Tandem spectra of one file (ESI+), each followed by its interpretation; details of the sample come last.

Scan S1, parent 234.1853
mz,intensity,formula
104.0473,45,
105.0333,337,C7H5O+
106.0383,62,
172.0954,41,
178.1247,139,
234.1858,999,C15H24NO+ (precursor)
Composition C15H24NO+; not identified further. Likely class: Benzene and substituted derivatives. A better scan would help confirm this. Observed at 269 s.

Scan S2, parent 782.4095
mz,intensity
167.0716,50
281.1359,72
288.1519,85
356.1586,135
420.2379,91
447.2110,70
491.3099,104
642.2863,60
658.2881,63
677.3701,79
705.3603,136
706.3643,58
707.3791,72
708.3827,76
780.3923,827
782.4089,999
Composition C42H57N5NaO8+; not identified further. This ion alone may not settle the call. Observed at 273 s.

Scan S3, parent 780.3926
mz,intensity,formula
275.1753,45,
356.1573,55,
419.2357,88,
420.2250,66,
705.3492,82,C41H50N2NaO7+ (loss of CH5N3O)
707.2679,45,
780.3937,999,C42H55N5NaO8+ (precursor)
Ion formula probably C42H55N5NaO8+. A better scan would help confirm this. Observed at 277 s.

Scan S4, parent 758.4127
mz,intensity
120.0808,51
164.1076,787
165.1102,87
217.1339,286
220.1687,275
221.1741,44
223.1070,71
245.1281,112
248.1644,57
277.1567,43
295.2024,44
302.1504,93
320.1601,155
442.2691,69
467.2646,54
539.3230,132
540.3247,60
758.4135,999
Low-mass fragments fit 164.1076 C10H14NO+, 120.0808 C8H10N+. Observed at 285 s.

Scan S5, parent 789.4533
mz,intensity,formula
134.0963,190,C9H12N+
162.0909,131,C10H12NO+
164.1063,493,C10H14NO+
190.0864,151,C11H12NO2+
289.1527,100,
368.1741,248,
368.6750,87,
405.6913,999,
406.1923,376,
406.6906,153,
450.2394,99,
461.2435,72,C28H33N2O4+
484.2786,73,
581.3303,76,
719.3787,176,C38H51N6O8+ (loss of C5H10)
772.4270,557,C43H58N5O8+ (loss of NH3)
773.4272,294,C42H57N6O8+ (loss of CH4)
774.4408,74,
Ion formula probably C43H61N6O8+. This ion alone may not settle the call. Observed at 298 s.

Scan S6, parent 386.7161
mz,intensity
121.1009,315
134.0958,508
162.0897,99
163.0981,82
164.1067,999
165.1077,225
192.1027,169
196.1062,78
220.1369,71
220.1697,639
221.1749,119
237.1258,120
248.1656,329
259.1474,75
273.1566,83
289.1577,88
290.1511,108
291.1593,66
Low-mass fragments fit 134.0958 C9H12N+, 121.1009 C9H13+. Observed at 312 s.

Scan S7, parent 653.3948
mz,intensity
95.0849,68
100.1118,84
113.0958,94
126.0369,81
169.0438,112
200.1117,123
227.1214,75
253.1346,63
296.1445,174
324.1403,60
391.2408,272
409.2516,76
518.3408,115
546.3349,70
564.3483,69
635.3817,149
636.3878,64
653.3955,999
Neutral losses: H2O to 635.3817. Low-mass fragments fit 100.1118 C6H14N+, 95.0849 C7H11+. Tentative formulas, best first: C42H51F2N2O2+ (score 0.36, explains 100%). Observed at 321 s.

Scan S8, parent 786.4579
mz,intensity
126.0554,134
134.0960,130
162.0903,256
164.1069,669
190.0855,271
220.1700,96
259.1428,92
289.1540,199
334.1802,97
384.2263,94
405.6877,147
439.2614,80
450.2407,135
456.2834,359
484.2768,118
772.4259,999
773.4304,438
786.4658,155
Low-mass fragments fit 134.0960 C9H12N+, 126.0554 C6H8NO2+. Observed at 322 s.

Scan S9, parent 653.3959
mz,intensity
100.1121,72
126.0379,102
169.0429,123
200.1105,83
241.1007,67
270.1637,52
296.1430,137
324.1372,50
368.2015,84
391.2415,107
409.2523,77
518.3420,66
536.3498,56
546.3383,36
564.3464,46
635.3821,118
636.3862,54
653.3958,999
Neutral losses: H2O to 635.3821. Low-mass fragments fit 100.1121 C6H14N+. Observed at 323 s.

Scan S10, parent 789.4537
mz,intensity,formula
126.0535,74,
134.0968,131,C9H12N+
162.0905,121,C10H12NO+
164.1069,549,C10H14NO+
190.0859,136,C11H12NO2+
220.1689,93,C14H22NO+
261.1597,84,C15H21N2O2+
273.1621,123,C21H21+
289.1565,102,
405.6905,161,
450.2362,122,
456.2816,111,C21H38N5O6+
484.2793,137,
582.3370,95,
772.4265,999,C43H58N5O8+ (loss of NH3)
773.4299,287,
774.4297,82,
787.4602,108,
Ion formula probably C43H61N6O8+. This ion alone may not settle the call. Observed at 325 s.

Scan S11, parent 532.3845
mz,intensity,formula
121.0646,119,C8H9O+
133.0854,153,
165.0880,126,
177.1143,84,
191.1015,77,
210.1489,64,C12H20NO2+
233.1905,183,C16H25O+ from *CCOc1ccc(C(C)(C)CC(C)(C)C)cc1
234.1932,83,
277.2137,123,
388.2868,79,
403.2301,184,C20H35O8+ from *c1ccc(OCCOCCOCCOCCOCCOCCOCCO)cc1
405.6880,142,
406.1879,90,
471.3247,69,
515.3579,712,C28H51O8+ (loss of NH3)
516.3610,187,
517.3627,75,
532.3843,999,C28H54NO8+ (precursor)
[M+NH4]+ of C28H50O8, probably CC(C)(C)CC(C)(C)c1ccc(OCCOCCOCCOCCOCCOCCOCCO)cc1. Likely class: Benzene and substituted derivatives. A better scan would help confirm this. Observed at 330 s.
Candidates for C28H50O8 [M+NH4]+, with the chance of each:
  0.71 CC(C)(C)CC(C)(C)c1ccc(OCCOCCOCCOCCOCCOCCOCCO)cc1
  0.03 CCCCCC(C)(C)c1ccc(OCCOCCOCCOCCOCCOCCOCCO)cc1
  0.26 something else

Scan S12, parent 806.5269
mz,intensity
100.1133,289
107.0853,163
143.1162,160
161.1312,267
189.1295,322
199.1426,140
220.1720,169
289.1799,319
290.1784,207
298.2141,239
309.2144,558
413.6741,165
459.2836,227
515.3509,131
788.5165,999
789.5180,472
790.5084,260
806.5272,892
Neutral losses: H2O to 788.5165. Low-mass fragments fit 107.0853 C8H11+. Observed at 330 s.

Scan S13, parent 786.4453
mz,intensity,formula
98.0604,116,C5H8NO+
126.0553,225,C6H8NO2+
134.0970,240,C9H12N+
162.0918,380,C10H12NO+
164.1073,999,C10H14NO+
165.1103,125,
190.0867,399,C11H12NO2+
234.1849,101,C15H24NO+
237.1229,95,C12H17N2O3+
259.1452,106,C15H19N2O2+
261.1587,80,C15H21N2O2+
273.1612,110,C16H21N2O2+
289.1557,246,C16H21N2O3+
450.2388,208,C26H32N3O4+
470.3024,163,
772.4280,670,C43H58N5O8+ (loss of CH2)
773.4312,226,
786.4448,885,C44H60N5O8+ (precursor)
[M+H]+ of C44H59N5O8; a weak lead is Dudawalamide B, C#CCCCC1OC(=O)C(C)NC(=O)C(Cc2ccc(OC)cc2)N(C)C(=O)C2CCCN2C(=O)C(Cc2ccccc2)N(C)C(=O)C(C(C)C)NC(=O)C1(C)C or something close to it. Observed at 331 s.
Candidates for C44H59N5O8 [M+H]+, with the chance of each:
  0.10 Dudawalamide B, C#CCCCC1OC(=O)C(C)NC(=O)C(Cc2ccc(OC)cc2)N(C)C(=O)C2CCCN2C(=O)C(Cc2ccccc2)N(C)C(=O)C(C(C)C)NC(=O)C1(C)C
  0.90 something else

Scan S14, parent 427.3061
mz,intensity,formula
91.0540,91,C7H7+
121.0648,295,C8H9O+
133.0847,158,
134.0921,85,
165.0904,151,C10H13O2+
177.1151,93,
209.1174,151,C12H17O3+
227.1263,76,C12H19O4+
233.1895,174,C16H25O+
253.1411,83,
271.1530,80,C14H23O5+
277.2157,243,C18H29O2+
315.1805,999,C16H27O6+
316.1837,170,
321.2386,104,
405.6910,345,
406.1908,271,
427.3062,316,C24H43O6+ (precursor)
[M+H]+ of C24H42O6; best candidate, uncertain: CC(C)(C)CC(C)(C)c1ccc(OCCOCCOCCOCCOCCO)cc1. Observed at 331 s.
Candidates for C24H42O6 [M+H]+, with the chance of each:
  0.70 CC(C)(C)CC(C)(C)c1ccc(OCCOCCOCCOCCOCCO)cc1
  0.30 something else

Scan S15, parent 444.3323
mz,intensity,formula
121.0649,195,C8H9O+
133.0865,80,
147.0785,62,
165.0895,132,
177.1138,49,
209.1175,96,C12H17O3+
227.1256,47,
233.1892,84,C16H25O+ from *CCOc1ccc(C(C)(C)CC(C)(C)C)cc1
277.2140,90,
315.1805,828,C16H27O6+ from *c1ccc(OCCOCCOCCOCCOCCO)cc1
315.2262,46,
316.1841,147,
317.1846,65,
405.6904,100,
427.3045,999,C24H43O6+ (loss of NH3)
428.3073,304,
429.3127,86,
444.3317,184,C24H46NO6+ (precursor)
[M+NH4]+ of C24H42O6, probably CC(C)(C)CC(C)(C)c1ccc(OCCOCCOCCOCCOCCO)cc1. Likely class: Benzene and substituted derivatives. Observed at 333 s.
Candidates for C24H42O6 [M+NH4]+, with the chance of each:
  0.74 CC(C)(C)CC(C)(C)c1ccc(OCCOCCOCCOCCOCCO)cc1
  0.05 CCCCCC(C)(C)c1ccc(OCCOCCOCCOCCOCCO)cc1
  0.21 something else

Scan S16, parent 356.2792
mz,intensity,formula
121.0646,131,C8H9O+
133.0856,37,
165.0905,191,C10H13O2+
227.1280,999,C12H19O4+
228.1318,126,
356.2761,32,C20H38NO4+ (precursor)
[M+NH4]+ of C20H34O4; best candidate, uncertain: CC(C)(C)CC(C)(C)c1ccc(OCCOCCOCCO)cc1. Likely class: Benzene and substituted derivatives. Observed at 334 s.
Candidates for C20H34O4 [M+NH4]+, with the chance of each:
  0.63 CC(C)(C)CC(C)(C)c1ccc(OCCOCCOCCO)cc1
  0.06 CCCCCC(C)(C)c1ccc(OCCOCCOCCO)cc1
  0.31 something else

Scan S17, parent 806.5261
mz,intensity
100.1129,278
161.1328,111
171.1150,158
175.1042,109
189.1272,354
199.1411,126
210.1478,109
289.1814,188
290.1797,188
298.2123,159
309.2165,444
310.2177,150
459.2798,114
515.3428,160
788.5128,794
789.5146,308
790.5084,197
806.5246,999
Neutral losses: H2O to 788.5128. Low-mass fragments fit 161.1328 C12H17+, 100.1129 C6H14N+. Observed at 334 s.

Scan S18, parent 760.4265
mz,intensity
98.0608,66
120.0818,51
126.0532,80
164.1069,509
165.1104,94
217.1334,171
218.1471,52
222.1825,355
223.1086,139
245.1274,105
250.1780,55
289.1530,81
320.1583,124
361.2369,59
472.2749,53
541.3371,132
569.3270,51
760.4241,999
Low-mass fragments fit 98.0608 C5H8NO+. Observed at 335 s.

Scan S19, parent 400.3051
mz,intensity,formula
121.0644,150,C8H9O+
133.0863,48,
147.0847,41,
165.0887,112,
209.1159,56,C12H17O3+
227.1261,102,C12H19O4+
233.1884,44,
271.1530,999,C14H23O5+
272.1562,206,
273.1591,49,
296.2928,91,C19H38NO+
383.2777,346,C22H39O5+ (loss of NH3)
385.2838,32,
400.3041,38,C22H42NO5+ (precursor)
[M+NH4]+ of C22H38O5; best candidate, uncertain: Triton X-45(n=4), CC(C)(C)CC(C)(C)c1ccc(OCCOCCOCCOCCO)cc1. Observed at 336 s.
Candidates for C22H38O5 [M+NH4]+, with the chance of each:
  0.67 Triton X-45(n=4), CC(C)(C)CC(C)(C)c1ccc(OCCOCCOCCOCCO)cc1
  0.03 CCCCCC(C)(C)c1ccc(OCCOCCOCCOCCO)cc1
  0.30 something else

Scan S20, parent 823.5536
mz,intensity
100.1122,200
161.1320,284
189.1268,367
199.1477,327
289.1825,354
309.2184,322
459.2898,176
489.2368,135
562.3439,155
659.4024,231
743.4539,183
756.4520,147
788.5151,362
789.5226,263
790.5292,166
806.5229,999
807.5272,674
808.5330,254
Neutral losses: NH3 to 806.5229, H2O + NH3 to 788.5151. Low-mass fragments fit 161.1320 C12H17+, 100.1122 C6H14N+. Observed at 337 s.

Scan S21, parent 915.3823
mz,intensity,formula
281.0965,286,C21H13O+
295.1173,155,C15H19O6+
299.1083,114,
381.1574,151,
385.1480,116,
453.1763,96,C22H29O10+
467.1857,190,
471.1798,209,
539.2121,127,
553.2273,131,
554.2213,117,
557.2179,175,C24H38NaO13+
639.2684,106,
643.2503,130,
725.2964,118,
727.3021,83,
794.4197,100,
915.3855,999,C41H64NaO21+ (precursor)
Likely formula C41H64O21 ([M+Na]+, ion C41H64NaO21+). Observed at 338 s.

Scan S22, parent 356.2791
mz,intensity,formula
93.0719,84,
121.0660,147,
165.0920,164,C10H13O2+
166.0913,49,
209.1167,47,
227.1276,999,C12H19O4+
228.1295,106,
276.2489,67,
[M+NH4]+ of C20H34O4; best candidate, uncertain: CC(C)(C)CC(C)(C)c1ccc(OCCOCCOCCO)cc1. A better scan would help confirm this. Observed at 340 s.
Candidates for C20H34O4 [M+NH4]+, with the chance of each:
  0.59 CC(C)(C)CC(C)(C)c1ccc(OCCOCCOCCO)cc1
  0.05 CCCCCC(C)(C)c1ccc(OCCOCCOCCO)cc1
  0.36 something else

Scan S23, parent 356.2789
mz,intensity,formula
121.0629,168,
165.0916,188,C10H13O2+
227.1287,999,C12H19O4+
228.1295,175,
331.3069,53,
339.2553,57,
[M+NH4]+ of C20H34O4; best candidate, uncertain: CC(C)(C)CC(C)(C)c1ccc(OCCOCCOCCO)cc1. Observed at 341 s.
Candidates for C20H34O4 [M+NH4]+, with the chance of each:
  0.62 CC(C)(C)CC(C)(C)c1ccc(OCCOCCOCCO)cc1
  0.06 CCCCCC(C)(C)c1ccc(OCCOCCOCCO)cc1
  0.32 something else

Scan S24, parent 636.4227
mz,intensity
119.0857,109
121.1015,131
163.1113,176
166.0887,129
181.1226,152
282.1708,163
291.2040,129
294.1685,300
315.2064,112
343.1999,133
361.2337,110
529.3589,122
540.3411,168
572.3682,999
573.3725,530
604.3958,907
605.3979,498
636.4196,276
Neutral losses: CH4O to 604.3958. Low-mass fragments fit 121.1015 C9H13+, 119.0857 C9H11+. Observed at 345 s.

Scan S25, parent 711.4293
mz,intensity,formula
174.1023,38,C10H12N3+
220.0946,62,C10H15NNaO3+
288.1581,51,
333.1803,45,
401.2407,31,
402.2523,23,C24H33N3NaO+
501.2880,26,C21H42N4NaO8+
502.2951,37,C30H41NNaO4+
598.3474,477,
598.4188,34,
599.3480,168,
600.3497,70,
611.3741,34,C32H52N4NaO6+
612.3711,32,
690.4535,27,
691.4571,42,
711.4293,999,C37H60N4NaO8+ (precursor)
Likely formula C37H60N4O8 ([M+Na]+, ion C37H60N4NaO8+). Likely class: Peptidomimetics. A better scan would help confirm this. Observed at 349 s.
Candidates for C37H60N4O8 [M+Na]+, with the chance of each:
  0.31 Veraguamide C, C#CCCCC1OC(=O)C(C(C)C)N(C)C(=O)C2CCCN2C(=O)C(C(C)CC)OC(=O)C(C(C)C)N(C)C(=O)C(C(C)C)NC(=O)C1C
  0.69 something else

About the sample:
Source: Cyanobacteria
MS platform: maXis
Study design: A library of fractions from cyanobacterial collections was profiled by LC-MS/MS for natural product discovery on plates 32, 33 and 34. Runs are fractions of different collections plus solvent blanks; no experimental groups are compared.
Study: Cyanobacteria Plate 32 33 34
Keywords: cyanobacterial extracts
Repository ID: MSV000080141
